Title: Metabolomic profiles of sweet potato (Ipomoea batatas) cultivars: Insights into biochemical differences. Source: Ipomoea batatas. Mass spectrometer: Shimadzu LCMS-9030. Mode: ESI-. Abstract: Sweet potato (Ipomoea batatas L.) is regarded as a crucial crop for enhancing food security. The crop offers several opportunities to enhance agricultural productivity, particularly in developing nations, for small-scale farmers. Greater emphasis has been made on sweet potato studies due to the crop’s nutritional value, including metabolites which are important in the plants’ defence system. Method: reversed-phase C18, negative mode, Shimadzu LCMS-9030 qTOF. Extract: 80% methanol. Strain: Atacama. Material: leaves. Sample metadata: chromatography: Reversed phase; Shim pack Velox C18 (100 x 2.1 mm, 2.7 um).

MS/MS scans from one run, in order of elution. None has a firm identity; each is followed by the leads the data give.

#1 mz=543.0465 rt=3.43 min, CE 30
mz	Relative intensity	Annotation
301.034	100	C15H9O7-
463.090	30	C21H19O12- (loss of SO3)
Interpretation: C21H19O15S-; most likely C21H20O15S as [M-H]-. No structure assigned. Estimated probability 0.99.

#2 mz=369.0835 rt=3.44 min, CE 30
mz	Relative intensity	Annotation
109.029	10	C6H5O2-
127.040	6	C6H7O3-
207.051	100	C7H11O7- (loss of C9H6O3)
Interpretation: C16H17O10-; most likely C16H18O10 as [M-H]-. No structure assigned. Estimated probability 1.00.
Structure candidates for C16H18O10 [M-H]-, most likely first: 12% O=C(C=Cc1ccc(O)c(O)c1)OC1CC(O)(C(=O)O)C(O)C(O)C1O; 6% O=C(C=Cc1ccc(O)c(O)c1)OC1C(O)C(O)CC(O)(C(=O)O)C1O (in silico); 82% other

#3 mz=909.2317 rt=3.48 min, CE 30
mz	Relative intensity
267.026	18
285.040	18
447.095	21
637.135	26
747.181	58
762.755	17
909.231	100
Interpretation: C40H45O24-; most likely C40H46O24 as [M-H]-. No structure assigned.

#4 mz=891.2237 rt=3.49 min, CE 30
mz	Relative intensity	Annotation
307.443	5
729.168	100	C34H33O18- (loss of C6H10O5)
891.224	27	C40H43O23- precursor
Interpretation: Tentative composition C40H43O23-. Another ion of the same compound would help confirm this. Estimated probability 0.74.

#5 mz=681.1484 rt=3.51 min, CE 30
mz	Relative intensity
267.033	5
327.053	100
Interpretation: Tentative composition C33H29O16-. A better scan would help confirm this.

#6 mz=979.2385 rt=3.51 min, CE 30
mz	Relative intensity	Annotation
191.055	36	C7H11O6-
353.088	100	C16H17O9-
353.729	7
625.140	35	C27H29O17-
626.415	3
679.242	3
Interpretation: Tentative composition C43H47O26-. Estimated probability 0.64.

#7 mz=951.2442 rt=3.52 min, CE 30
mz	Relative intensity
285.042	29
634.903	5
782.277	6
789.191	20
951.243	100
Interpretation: Tentative composition C42H47O25-. Another ion of the same compound would help confirm this.

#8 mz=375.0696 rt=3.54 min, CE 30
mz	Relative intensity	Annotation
134.037	24	C8H6O2-•
135.045	100	C8H7O2- (piece *C=Cc1ccc(O)c(O)c1)
161.023	41
179.035	46	C9H7O4- caffeate
191.058	25
201.016	89	C9H6NaO4- (loss of C7H10O5)
375.073	36	C16H16NaO9- precursor
Interpretation: [M+Na-2H]- of C16H18O9, probably Chlorogenic Acid, O=C(C=Cc1ccc(O)c(O)c1)OC1CC(O)(C(=O)O)CC(O)C1O. Another ion of the same compound would help confirm this. Estimated probability 0.80.

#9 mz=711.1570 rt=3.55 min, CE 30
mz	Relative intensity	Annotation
147.044	2
159.046	3
173.047	2
191.056	100	C7H11O6-
269.081	5	C16H13O4-
305.066	2
353.088	41	C16H17O9-
Interpretation: C34H31O17-; most likely C34H32O17 as [M-H]-. No structure assigned. Estimated probability 0.71.

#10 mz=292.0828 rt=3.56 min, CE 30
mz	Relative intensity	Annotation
111.032	27	C5H5NO2-•
147.045	100	C9H7O2- (loss of C5H7NO4)
164.072	49	C9H10NO2- (loss of C5H4O4)
184.076	72	C12H10NO- (loss of C2H4O5)
Interpretation: C14H14NO6-; most likely C14H15NO6 as [M-H]-. No structure assigned. Estimated probability 0.73.
Structure candidates for C14H15NO6 [M-H]-, most likely first: 9% O=C(CCC(=O)C(=O)O)NC(Cc1ccccc1)C(=O)O (in silico); 7% O=C(O)CCC(=O)C(=O)NC(Cc1ccccc1)C(=O)O (in silico); 84% other

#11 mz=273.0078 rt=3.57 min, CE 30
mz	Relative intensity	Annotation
105.034	17	C7H5O- (loss of C3H4O6S)
133.030	19	C8H5O2- (loss of C2H4O5S)
134.037	57	C8H6O2-•
161.024	100	C9H5O3- (loss of CH4O4S)
178.026	11	C9H6O4-•
193.051	38	C10H9O4- (loss of SO3)
273.007	14	C10H9O7S- precursor
Interpretation: [M-H]- of C10H10O7S; a weak lead is methyl 3-(4-hydroxy-3-sulfooxyphenyl)prop-2-enoate, COC(=O)C=Cc1ccc(O)c(OS(=O)(=O)O)c1 or something close to it. Class: Cinnamic acids and derivatives. Estimated probability 0.51.
Structure candidates for C10H10O7S [M-H]-, most likely first: 8% methyl 3-(4-hydroxy-3-sulfooxyphenyl)prop-2-enoate, COC(=O)C=Cc1ccc(O)c(OS(=O)(=O)O)c1; 6% methyl 3-(3-hydroxy-4-sulfooxyphenyl)prop-2-enoate, COC(=O)C=Cc1ccc(OS(=O)(=O)O)c(O)c1; 86% other

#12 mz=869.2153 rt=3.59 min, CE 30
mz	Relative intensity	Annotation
191.055	12
353.088	41	C16H17O9-
689.178	10
707.187	17
869.214	100	C41H41O21- precursor
Interpretation: Tentative composition C41H41O21-. A better scan would help confirm this. Estimated probability 0.72.

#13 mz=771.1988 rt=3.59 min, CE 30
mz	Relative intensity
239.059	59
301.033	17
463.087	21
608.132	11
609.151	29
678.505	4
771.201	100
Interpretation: The ion is C33H39O21-. A better scan would help confirm this.

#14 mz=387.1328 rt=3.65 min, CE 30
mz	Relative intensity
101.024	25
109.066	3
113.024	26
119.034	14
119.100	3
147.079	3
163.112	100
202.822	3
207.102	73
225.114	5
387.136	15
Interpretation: Fragments with one fitting formula: 113.024 C5H5O3-, 101.024 C4H5O3-. Often a marker: 113.024 (hexuronic acid or hexose fragment); isomers are possible. No formula scored well. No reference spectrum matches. The spectrum may be mixed.

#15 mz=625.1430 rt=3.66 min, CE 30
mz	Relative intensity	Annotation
178.997	6
299.019	5
300.028	100	C15H8O7-•
301.034	27	C15H9O7-
362.197	3
457.477	3
463.101	13	C25H19O9- (loss of C2H10O8)
625.141	78	C27H29O17- precursor
Interpretation: Likely Quercetin 3-O-sophoroside, O=c1c(OC2OC(CO)C(O)C(O)C2OC2OC(CO)C(O)C(O)C2O)c(-c2ccc(O)c(O)c2)oc2cc(O)cc(O)c12 or a close isomer (C27H30O17, [M-H]-). Estimated probability 0.83.
Structure candidates for C27H30O17 [M-H]-, most likely first: 11% Quercetin 3-O-sophoroside, O=c1c(OC2OC(CO)C(O)C(O)C2OC2OC(CO)C(O)C(O)C2O)c(-c2ccc(O)c(O)c2)oc2cc(O)cc(O)c12; 89% other

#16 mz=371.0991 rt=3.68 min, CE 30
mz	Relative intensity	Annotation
109.029	15	C6H5O2-
113.024	26	C5H5O3-
121.030	82	C7H5O2-
135.044	14
145.029	100	C9H5O2-
146.037	88	C9H6O2-•
147.045	20	C9H7O2-
158.038	36	C10H6O2-•
159.045	29	C10H7O2-
173.024	61
187.041	15
190.026	62	C10H6O4-•
205.052	92
217.051	19	C12H9O4- (loss of C4H10O6)
229.015	25
231.054	11
249.060	44	C9H13O8- (loss of C7H6O2)
267.065	17
Interpretation: Tentative composition C16H19O10-. Estimated probability 0.80. The spectrum may be mixed.

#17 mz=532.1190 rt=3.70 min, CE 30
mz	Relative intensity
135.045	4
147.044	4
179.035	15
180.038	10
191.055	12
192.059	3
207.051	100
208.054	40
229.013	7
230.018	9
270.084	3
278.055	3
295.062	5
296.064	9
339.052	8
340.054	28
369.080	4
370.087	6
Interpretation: C25H23O13-; most likely C25H24O13 as [M-H]-. No structure assigned. The selected precursor is its M+1 isotope peak. Estimated probability 0.93.

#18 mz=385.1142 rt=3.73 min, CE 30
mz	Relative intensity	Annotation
113.024	100	C5H5O3-
249.059	54
267.072	80	C9H15O9- (loss of C8H6O)
Interpretation: C17H21O10-; most likely C17H22O10 as [M-H]-. No structure assigned. Estimated probability 0.98.

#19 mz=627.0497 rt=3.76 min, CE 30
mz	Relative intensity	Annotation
173.047	52	C8H13S2-
178.999	11
179.036	29
191.057	71
192.996	69	C9H5O3S-
208.992	21	C9H5O4S-
277.158	17
300.029	59
301.032	61
302.035	100
303.040	17
335.081	11
353.088	94
383.041	14
385.061	22
547.093	78	C25H23O12S- (loss of SO3)
Interpretation: C25H23O15S2-; most likely C25H24O15S2 as [M-H]-. No structure assigned. A better scan would help confirm this. Estimated probability 0.76. The spectrum may be mixed.

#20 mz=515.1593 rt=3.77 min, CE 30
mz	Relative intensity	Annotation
135.045	31	C8H7O2-
137.024	3
155.035	7	C7H7O4-
161.024	15	C9H5O3-
173.045	79	C7H9O5-
179.035	100	C9H7O4-
191.056	90	C7H11O6-
335.077	9	C16H15O8- (loss of C10H12O3)
353.088	25	C16H17O9- (loss of C10H10O2)
Interpretation: C26H27O11-; most likely C26H28O11 as [M-H]-. No structure assigned. Estimated probability 0.79. The spectrum may be mixed.

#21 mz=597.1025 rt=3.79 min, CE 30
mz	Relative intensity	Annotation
135.045	4
173.045	12	C7H9O5-
179.035	30	C9H7O4-
191.057	40	C7H11O6-
335.079	4
353.088	100	C16H17O9-
515.121	16	C25H23O12- (loss of CH3ClO2)
Interpretation: Tentative composition C26H26ClO14-. Another ion of the same compound would help confirm this. Estimated probability 0.64.

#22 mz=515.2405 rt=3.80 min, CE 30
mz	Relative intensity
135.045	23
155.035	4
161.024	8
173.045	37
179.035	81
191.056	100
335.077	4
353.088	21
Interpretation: Ranked ion formulas (unconfirmed): C27H35N2O8-, score 0.66; C25H40O9P-, score 0.12. The first would be C27H36N2O8 as [M-H]-. If C27H35N2O8-: peaks explained: 191.056 C7H11O6-, 179.035 C9H7O4-, 173.045 C7H9O5-, 161.024 C9H5O3-, 155.035 C7H7O4-, 135.045 C8H7O2-. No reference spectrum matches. The spectrum may be mixed.

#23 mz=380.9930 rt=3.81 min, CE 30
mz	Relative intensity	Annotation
107.012	8
121.028	5	C7H5O2-
150.983	5
151.003	100
163.002	9
178.999	49
255.031	6
273.037	6
301.035	74	C15H9O7- (loss of SO3)
353.087	8
Interpretation: [M-H]- of C15H10O10S; a weak lead is quercetin 3'-sulfate, O=c1c(O)c(-c2ccc(O)c(OS(=O)(=O)O)c2)oc2cc(O)cc(O)c12 or something close to it. Estimated probability 0.52.
Structure candidates for C15H10O10S [M-H]-, most likely first: 30% Quercetin 3-O-sulfate, O=c1c(OS(=O)(=O)O)c(-c2ccc(O)c(O)c2)oc2cc(O)cc(O)c12; 19% quercetin 3'-sulfate, O=c1c(O)c(-c2ccc(O)c(OS(=O)(=O)O)c2)oc2cc(O)cc(O)c12; 11% O=c1c(O)c(-c2ccc(OS(=O)(=O)O)c(O)c2)oc2cc(O)cc(O)c12; 40% other

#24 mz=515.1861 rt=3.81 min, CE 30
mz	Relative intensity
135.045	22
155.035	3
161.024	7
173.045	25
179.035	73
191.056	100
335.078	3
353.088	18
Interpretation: Ranked ion formulas (unconfirmed): C26H31N2O7S-, score 0.20. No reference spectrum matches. The spectrum may be mixed.

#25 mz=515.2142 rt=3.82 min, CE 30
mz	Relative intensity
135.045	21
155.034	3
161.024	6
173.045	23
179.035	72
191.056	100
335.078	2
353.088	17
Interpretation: Ranked ion formulas (unconfirmed): C24H35O12-, score 0.92. The first would be C24H36O12 as [M-H]-. If C24H35O12-: fragment formulas: 353.088 C16H17O9-, 191.056 C7H11O6-, 179.035 C9H7O4-, 173.045 C7H9O5-, 161.024 C9H5O3-, 135.045 C8H7O2-. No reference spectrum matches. The spectrum may be mixed.
